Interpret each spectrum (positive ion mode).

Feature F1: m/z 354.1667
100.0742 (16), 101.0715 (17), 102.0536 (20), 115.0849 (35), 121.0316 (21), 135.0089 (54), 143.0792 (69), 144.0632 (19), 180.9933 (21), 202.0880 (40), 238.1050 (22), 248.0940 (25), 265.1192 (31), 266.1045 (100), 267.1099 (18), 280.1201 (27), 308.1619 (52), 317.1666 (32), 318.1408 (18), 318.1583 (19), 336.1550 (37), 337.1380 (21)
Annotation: Losses from the precursor: H2O to 336.1550, CH2O2 to 308.1619. Small ions: 102.0536 C4H8NO2+. No formula scored well. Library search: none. Elutes at 591 s. Energy setting: 26.

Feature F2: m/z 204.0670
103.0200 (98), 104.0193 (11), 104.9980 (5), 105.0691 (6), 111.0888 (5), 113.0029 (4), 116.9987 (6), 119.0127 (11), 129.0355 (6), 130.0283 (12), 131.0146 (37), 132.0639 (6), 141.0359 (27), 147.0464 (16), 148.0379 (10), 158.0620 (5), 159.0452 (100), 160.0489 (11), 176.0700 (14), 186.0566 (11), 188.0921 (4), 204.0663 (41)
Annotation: Losses from the precursor: H2O to 186.0566, CH3NO to 159.0452. Small ions: 132.0639 C5H10NO3+. No formula scored well. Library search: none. Elutes at 593 s. Energy setting: 14.

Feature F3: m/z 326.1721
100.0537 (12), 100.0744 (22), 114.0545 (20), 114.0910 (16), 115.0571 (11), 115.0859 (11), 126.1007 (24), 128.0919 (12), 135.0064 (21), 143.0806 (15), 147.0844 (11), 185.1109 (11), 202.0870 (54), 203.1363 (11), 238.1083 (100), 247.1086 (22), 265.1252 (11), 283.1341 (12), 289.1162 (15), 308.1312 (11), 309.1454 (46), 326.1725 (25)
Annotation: Losses from the precursor: NH3 to 309.1454. Candidate ion formulas, none certain: C12H28N3O5S+ (59% of fragment height). If right, neutral C12H27N3O5S, [M+H]+. Under C12H28N3O5S+: peaks explained: 309.1454 C12H25N2O5S+, 247.1086 C10H19N2O3S+, 238.1083 C9H20NO4S+, 203.1363 C9H19N2O3+, 202.0870 C9H16NO2S+, 143.0806 C6H11N2O2+, 126.1007 C6H12N3+, 115.0859 C5H11N2O+, 115.0571 C6H11S+, 114.0910 C6H12NO+, 114.0545 C5H8NO2+, 100.0744 C5H10NO+. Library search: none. Elutes at 595 s. Energy setting: 24.

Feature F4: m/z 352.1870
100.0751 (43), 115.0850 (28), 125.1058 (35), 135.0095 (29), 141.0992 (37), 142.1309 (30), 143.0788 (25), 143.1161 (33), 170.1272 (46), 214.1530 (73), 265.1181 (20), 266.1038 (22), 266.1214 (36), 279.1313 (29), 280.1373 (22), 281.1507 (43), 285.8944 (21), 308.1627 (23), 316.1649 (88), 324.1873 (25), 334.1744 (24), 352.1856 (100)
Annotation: Losses from the precursor: 2 H2O to 316.1649. Small ions: 170.1272 C8H16N3O+, 125.1058 C7H13N2+, 115.0850 C5H11N2O+, 100.0751 C5H10NO+. Candidate ion formulas, none certain: C14H30N3O5S+ (60% of fragment height). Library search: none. Elutes at 595 s. Energy setting: 26.

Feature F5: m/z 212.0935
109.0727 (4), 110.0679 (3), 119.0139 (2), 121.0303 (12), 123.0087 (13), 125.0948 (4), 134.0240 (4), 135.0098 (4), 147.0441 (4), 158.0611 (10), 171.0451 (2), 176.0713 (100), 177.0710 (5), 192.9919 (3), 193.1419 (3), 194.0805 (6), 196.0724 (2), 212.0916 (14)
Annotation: Losses from the precursor: 2 H2O to 176.0713, 3 H2O to 158.0611, C3H9NO2 to 121.0303. No formula scored well. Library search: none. Elutes at 597 s. Energy setting: 14.5.

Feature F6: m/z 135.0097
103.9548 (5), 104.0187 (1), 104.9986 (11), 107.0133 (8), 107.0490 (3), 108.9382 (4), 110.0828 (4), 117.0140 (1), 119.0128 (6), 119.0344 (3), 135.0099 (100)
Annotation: Losses from the precursor: CH2O to 104.9986. No formula scored well. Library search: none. Elutes at 597 s. Energy setting: 8.

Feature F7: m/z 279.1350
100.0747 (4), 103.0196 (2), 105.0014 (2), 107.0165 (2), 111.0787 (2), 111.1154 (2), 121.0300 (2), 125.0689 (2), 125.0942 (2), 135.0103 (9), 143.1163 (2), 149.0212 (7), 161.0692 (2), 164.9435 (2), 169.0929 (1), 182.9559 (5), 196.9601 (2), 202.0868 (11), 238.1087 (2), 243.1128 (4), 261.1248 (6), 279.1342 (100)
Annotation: Losses from the precursor: H2O to 261.1248, 2 H2O to 243.1128. Small ions: 143.1163 C7H15N2O+, 111.1154 C8H15+, 100.0747 C5H10NO+. No formula scored well. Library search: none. Elutes at 597 s. Energy setting: 20.

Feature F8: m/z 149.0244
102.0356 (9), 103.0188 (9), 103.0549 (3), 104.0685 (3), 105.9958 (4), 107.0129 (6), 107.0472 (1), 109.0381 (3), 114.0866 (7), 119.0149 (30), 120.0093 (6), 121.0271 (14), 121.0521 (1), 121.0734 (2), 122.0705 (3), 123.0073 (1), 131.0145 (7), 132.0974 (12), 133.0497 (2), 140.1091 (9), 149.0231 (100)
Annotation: Losses from the precursor: H2O to 131.0145, CH2O to 119.0149, C2H2O to 107.0129, CH2O2 to 103.0188. No formula scored well. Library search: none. Elutes at 598 s. Energy setting: 9.

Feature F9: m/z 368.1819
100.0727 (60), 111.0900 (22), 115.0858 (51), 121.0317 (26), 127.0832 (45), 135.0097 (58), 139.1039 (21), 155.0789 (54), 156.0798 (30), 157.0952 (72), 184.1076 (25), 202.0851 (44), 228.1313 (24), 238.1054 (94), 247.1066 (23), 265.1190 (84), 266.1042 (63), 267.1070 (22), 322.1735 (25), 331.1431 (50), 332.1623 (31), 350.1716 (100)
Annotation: Losses from the precursor: H2O to 350.1716. Small ions: 156.0798 C11H10N+, 115.0858 C5H11N2O+. Candidate ion formulas, none certain: C14H30N3O6S+ (57% of fragment height). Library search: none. Elutes at 598 s. Energy setting: 27.

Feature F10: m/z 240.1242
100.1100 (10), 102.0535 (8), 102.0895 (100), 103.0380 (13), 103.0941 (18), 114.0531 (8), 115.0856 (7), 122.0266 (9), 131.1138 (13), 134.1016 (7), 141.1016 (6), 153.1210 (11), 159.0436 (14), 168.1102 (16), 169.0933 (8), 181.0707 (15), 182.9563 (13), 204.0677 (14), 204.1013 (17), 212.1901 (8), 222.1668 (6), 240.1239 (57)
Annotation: No formula scored well. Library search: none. Elutes at 599 s. Energy setting: 17.

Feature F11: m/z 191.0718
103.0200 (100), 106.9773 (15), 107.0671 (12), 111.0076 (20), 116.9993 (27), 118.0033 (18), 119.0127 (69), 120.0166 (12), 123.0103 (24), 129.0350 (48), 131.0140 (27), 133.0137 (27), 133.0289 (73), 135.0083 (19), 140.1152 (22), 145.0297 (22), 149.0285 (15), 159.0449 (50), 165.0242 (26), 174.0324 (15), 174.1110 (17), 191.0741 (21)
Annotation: Losses from the precursor: CH4O to 159.0449, C2H6O to 145.0297, C4H8 to 135.0083, C5H8 to 123.0103. No formula scored well. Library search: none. Elutes at 605 s. Energy setting: 13.

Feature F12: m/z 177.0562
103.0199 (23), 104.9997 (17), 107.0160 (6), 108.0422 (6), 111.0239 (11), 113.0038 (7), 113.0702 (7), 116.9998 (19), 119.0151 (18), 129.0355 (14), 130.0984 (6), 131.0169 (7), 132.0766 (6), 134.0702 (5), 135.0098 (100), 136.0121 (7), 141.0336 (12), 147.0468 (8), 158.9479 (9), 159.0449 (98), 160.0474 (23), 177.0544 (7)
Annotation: Probably not a sample metabolite as such: aluminium adduct ion, AlC5H12NO4+. Elutes at 609 s. Energy setting: 11.7.

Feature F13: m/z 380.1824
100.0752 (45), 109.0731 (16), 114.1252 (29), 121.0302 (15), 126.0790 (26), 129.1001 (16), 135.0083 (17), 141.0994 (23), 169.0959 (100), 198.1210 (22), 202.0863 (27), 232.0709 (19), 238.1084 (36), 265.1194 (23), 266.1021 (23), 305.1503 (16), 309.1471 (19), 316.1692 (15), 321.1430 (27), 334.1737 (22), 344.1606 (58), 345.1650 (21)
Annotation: Losses from the precursor: 2 H2O to 344.1606, C2H5NO2 to 305.1503. Small ions: 169.0959 C8H13N2O2+, 100.0752 C5H10NO+. No formula scored well. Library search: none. Elutes at 611 s. Energy setting: 28.

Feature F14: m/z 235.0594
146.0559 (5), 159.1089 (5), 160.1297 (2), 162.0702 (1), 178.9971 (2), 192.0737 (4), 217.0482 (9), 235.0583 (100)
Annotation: Losses from the precursor: H2O to 217.0482, C4H8 to 178.9971. No formula scored well. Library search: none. Elutes at 612 s. Energy setting: 16.

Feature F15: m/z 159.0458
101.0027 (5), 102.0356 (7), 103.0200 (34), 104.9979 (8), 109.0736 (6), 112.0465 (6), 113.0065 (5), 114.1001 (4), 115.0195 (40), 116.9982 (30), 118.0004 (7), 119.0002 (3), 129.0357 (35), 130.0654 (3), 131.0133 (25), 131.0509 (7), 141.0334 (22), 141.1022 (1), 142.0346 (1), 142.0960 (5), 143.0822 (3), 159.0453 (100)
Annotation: Losses from the precursor: CO to 131.0509, C2H4 to 131.0133, CH2O to 129.0357, C3H6 to 116.9982. No formula scored well. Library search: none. Elutes at 612 s. Energy setting: 10.

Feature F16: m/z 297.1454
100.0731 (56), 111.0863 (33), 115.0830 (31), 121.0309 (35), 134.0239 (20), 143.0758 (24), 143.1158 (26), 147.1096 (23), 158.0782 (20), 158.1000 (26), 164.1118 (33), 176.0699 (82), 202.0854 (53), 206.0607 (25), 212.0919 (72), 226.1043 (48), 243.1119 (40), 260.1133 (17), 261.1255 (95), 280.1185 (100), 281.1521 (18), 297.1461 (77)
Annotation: Losses from the precursor: NH3 to 280.1185. No formula scored well. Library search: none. Elutes at 613 s. Energy setting: 21.

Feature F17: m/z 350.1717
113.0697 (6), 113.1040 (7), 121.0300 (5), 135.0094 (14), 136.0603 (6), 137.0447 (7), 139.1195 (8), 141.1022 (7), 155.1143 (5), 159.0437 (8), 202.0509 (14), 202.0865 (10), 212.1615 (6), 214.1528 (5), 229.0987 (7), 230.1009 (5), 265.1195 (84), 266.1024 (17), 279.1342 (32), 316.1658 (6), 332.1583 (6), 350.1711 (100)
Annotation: Probably not a sample metabolite as such: iron adduct ion, FeC15H34O5+. Elutes at 613 s. Energy setting: 26.

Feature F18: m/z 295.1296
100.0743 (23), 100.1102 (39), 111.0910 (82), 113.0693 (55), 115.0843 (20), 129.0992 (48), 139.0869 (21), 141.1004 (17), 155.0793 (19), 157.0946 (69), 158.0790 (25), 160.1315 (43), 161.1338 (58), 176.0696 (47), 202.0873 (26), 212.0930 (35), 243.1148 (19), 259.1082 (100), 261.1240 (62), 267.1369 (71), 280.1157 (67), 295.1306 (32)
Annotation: Losses from the precursor: 2 H2O to 259.1082. Small ions: 160.1315 C8H18NO2+, 111.0910 C6H11N2+. No formula scored well. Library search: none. Elutes at 618 s. Energy setting: 21.

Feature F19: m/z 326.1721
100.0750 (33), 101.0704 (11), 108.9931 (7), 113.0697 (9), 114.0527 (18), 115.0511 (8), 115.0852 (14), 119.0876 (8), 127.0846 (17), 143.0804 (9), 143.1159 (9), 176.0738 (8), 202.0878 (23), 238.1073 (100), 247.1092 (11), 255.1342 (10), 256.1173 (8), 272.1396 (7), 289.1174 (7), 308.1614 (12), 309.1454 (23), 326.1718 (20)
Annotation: Losses from the precursor: NH3 to 309.1454, H2O to 308.1614. Small ions: 115.0852 C5H11N2O+, 113.0697 C5H9N2O+, 101.0704 C4H9N2O+, 100.0750 C5H10NO+. No formula scored well. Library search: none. Elutes at 618 s. Energy setting: 24.

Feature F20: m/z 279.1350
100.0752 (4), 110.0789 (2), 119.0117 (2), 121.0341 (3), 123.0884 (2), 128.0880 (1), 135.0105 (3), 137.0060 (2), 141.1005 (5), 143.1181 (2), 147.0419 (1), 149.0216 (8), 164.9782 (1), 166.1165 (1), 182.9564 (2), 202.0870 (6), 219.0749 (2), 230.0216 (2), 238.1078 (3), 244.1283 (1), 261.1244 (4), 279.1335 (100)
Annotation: Losses from the precursor: H2O to 261.1244. Small ions: 100.0752 C5H10NO+. No formula scored well. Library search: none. Elutes at 621 s. Energy setting: 20.

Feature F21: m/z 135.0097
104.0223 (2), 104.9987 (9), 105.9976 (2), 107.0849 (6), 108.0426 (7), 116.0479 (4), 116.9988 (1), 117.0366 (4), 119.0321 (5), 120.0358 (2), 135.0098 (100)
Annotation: Losses from the precursor: H2O to 116.9988, CH2O to 104.9987. No formula scored well. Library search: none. Elutes at 621 s. Energy setting: 8.

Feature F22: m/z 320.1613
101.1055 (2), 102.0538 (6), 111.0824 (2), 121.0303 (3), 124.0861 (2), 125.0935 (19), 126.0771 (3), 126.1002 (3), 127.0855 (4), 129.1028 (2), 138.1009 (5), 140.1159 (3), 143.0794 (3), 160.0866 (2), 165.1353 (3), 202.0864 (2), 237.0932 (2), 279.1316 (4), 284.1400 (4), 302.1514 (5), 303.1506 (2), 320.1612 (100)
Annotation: Losses from the precursor: H2O to 302.1514, 2 H2O to 284.1400. Candidate ion formulas, none certain: C13H26N3O4S+ (58% of fragment height). If right, neutral C13H25N3O4S, [M+H]+. Under C13H26N3O4S+: main product ions: 302.1514 C13H24N3O3S+, 284.1400 C13H22N3O2S+, 143.0794 C6H11N2O2+, 138.1009 C7H12N3+, 127.0855 C6H11N2O+, 124.0861 C6H10N3+, 121.0303 C4H9O2S+, 102.0538 C4H8NO2+, 101.1055 C5H13N2+. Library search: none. Elutes at 625 s. Energy setting: 23.

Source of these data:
Sample origin: Homo sapiens
Mass spectrometer: Agilent 6550 QTOF
Sample metadata: material: follicular fluid; method: HILIC positive mode; fertility status: Control; sample source: Follicular fluid
Dataset: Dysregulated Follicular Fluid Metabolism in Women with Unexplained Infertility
